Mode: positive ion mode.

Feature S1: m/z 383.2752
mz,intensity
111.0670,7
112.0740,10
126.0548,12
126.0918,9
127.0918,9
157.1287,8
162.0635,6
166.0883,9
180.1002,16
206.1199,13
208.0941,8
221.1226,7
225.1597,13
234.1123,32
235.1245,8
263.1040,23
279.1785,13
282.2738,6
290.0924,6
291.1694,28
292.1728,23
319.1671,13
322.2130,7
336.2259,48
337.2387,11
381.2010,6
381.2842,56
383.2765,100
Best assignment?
Low-mass fragments fit 126.0918 C7H12NO+, 126.0548 C6H8NO2+. Elutes at 577 s.

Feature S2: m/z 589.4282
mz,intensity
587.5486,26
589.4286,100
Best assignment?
Tentative composition C30H62NaO9+. This ion alone may not settle the call. Elutes at 587 s.

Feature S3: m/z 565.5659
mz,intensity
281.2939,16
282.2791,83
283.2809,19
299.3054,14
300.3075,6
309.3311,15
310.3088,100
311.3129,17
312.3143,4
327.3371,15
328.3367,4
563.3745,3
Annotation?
Likely N-[2-(hexadecanoylamino)ethyl]octadecanamide, CCCCCCCCCCCCCCCCCC(=O)NCCNC(=O)CCCCCCCCCCCCCCC or a close isomer (C36H72N2O2, [M+H]+). Class: Fatty Acyls. Confidence 0.73. Elutes at 587 s.
Ranked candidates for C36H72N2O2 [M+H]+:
N-[2-(hexadecanoylamino)ethyl]octadecanamide, CCCCCCCCCCCCCCCCCC(=O)NCCNC(=O)CCCCCCCCCCCCCCC (0.73)
none of these (0.27)
Peak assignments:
327.3371 C20H43N2O+
310.3088 C20H40NO+
299.3054 C18H39N2O+
282.2791 C18H36NO+
281.2939 C18H37N2+

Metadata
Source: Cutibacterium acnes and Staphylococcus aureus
Acquired on: maXis
Study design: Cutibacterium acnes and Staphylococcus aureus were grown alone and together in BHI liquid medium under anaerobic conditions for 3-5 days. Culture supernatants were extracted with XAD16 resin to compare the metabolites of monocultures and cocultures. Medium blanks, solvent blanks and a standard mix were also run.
Setting: anaerobic culture
Method: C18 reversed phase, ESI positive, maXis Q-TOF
Strain: KPA171202 and JE2
Medium: BHI liquid medium
Treatment: coculture
Material: culture supernatant XAD16 extract
Study: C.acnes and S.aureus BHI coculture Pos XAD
